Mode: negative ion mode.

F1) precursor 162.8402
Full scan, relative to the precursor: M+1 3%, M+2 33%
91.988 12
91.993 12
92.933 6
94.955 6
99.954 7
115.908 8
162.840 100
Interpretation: Likely inorganic or metal-containing ion. (p = 0.65). Retention time: 8.8 min. Collision energy 53.

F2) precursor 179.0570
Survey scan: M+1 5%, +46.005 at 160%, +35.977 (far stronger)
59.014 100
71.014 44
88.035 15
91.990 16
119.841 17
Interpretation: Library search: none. Candidate ion formulas, none certain: C7H7N4O2-, score 0.28. By mass alone: 71.014 C3H3O2-, 59.014 C2H3O2-. Retention time: 9.3 min. Collision energy 53.

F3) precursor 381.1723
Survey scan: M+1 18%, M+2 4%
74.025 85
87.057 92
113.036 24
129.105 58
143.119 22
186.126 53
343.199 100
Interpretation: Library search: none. No formula scored well. By mass alone: 143.119 C7H15N2O-, 113.036 C4H5N2O2-, 74.025 C2H4NO2-. Retention time: 9.7 min. Collision energy 53.

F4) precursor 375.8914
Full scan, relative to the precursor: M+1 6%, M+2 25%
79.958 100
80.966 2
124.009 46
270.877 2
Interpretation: Likely inorganic or metal-containing ion. (p = 0.65). Retention time: 10.9 min. Collision energy 53.

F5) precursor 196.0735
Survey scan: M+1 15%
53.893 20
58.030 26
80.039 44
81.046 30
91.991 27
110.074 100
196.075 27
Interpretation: [M-H]- of C8H11N3O3; best candidate, uncertain: N-Acetylhistidine, CC(=O)NC(Cc1cnc[nH]1)C(=O)O. Class: Carboxylic acids and derivatives. (p = 0.54). Retention time: 11.1 min. Collision energy 53.
Ranked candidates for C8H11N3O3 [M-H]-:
- N-Acetylhistidine, CC(=O)NC(Cc1cnc[nH]1)C(=O)O (54%)
- 2-acetamido-3-(1H-imidazol-2-yl)propanoic acid, CC(=O)NC(Cc1ncc[nH]1)C(=O)O (in silico) (4%)
- 3-(1-acetylimidazol-2-yl)-2-aminopropanoic acid, CC(=O)n1ccnc1CC(N)C(=O)O (3%)
- something else (39%)

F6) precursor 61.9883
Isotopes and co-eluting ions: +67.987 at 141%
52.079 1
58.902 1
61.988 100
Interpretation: Tentative composition NO3-. May be an in-source fragment. Retention time: 11.9 min. Collision energy 53.

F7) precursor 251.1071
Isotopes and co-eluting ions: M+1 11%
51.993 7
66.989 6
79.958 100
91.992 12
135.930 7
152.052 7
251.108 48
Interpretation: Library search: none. Candidate ion formulas, none certain: C9H19N2O4S-, score 0.20. Retention time: 12.4 min. Collision energy 53.

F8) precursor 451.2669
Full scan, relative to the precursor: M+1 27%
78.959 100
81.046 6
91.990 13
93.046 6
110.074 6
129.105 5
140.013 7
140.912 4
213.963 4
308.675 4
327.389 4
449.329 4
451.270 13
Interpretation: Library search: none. No formula scored well. By mass alone: 93.046 C5H5N2-, 81.046 C4H5N2-. Retention time: 12.8 min. Collision energy 53.

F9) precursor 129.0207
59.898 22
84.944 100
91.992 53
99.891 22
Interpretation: Likely inorganic or metal-containing ion. (p = 0.65) The spectrum may be mixed. Retention time: 14.2 min. Collision energy 53.

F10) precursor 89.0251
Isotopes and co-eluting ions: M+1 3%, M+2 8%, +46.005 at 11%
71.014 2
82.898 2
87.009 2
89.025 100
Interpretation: Tentative composition C3H5O3-. Retention time: 14.6 min. Collision energy 53.

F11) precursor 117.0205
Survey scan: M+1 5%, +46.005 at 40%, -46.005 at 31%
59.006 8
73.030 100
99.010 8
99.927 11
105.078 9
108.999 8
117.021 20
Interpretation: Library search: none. No formula scored well. Losses from the precursor: CO2 to 73.030. By mass alone: 73.030 C3H5O2-. Retention time: 15.3 min. Collision energy 53.

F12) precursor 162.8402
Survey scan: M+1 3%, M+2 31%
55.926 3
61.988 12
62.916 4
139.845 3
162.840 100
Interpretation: Likely inorganic or metal-containing ion. (p = 0.65). Retention time: 20.7 min. Collision energy 53.

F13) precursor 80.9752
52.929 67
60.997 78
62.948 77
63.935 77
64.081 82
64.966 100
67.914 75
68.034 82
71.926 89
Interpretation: Likely inorganic or metal-containing ion. (p = 0.65). Retention time: 22.9 min. Collision energy 53.

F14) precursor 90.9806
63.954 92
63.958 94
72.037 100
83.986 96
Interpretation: Likely inorganic or metal-containing ion. (p = 0.65) The spectrum may be mixed. Retention time: 26.4 min. Collision energy 53.

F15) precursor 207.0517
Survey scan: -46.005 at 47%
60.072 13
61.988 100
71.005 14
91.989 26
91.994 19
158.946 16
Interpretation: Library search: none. Candidate ion formulas, none certain: C8H7N4O3-, score 0.10. Retention time: 28.0 min. Collision energy 53.

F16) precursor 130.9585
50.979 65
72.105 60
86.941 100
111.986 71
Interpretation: Likely inorganic or metal-containing ion. (p = 0.65) The spectrum may be mixed. Retention time: 31.1 min. Collision energy 53.

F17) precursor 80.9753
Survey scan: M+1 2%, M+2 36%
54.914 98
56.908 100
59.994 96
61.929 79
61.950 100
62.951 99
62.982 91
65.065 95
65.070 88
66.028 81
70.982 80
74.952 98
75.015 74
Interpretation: Likely inorganic or metal-containing ion. (p = 0.65). Retention time: 31.7 min. Collision energy 53.

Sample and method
Organism or sample type: Mus musculus
Instrument: Thermo Q Exactive Orbitrap
Sample metadata: material: duodenum intestinal content; dose: 3 µg per mouse; time: 4 h after injection; treatment: intracerebroventricular leptin; treatment group: Leptin; sample source: Intestinal content
Project: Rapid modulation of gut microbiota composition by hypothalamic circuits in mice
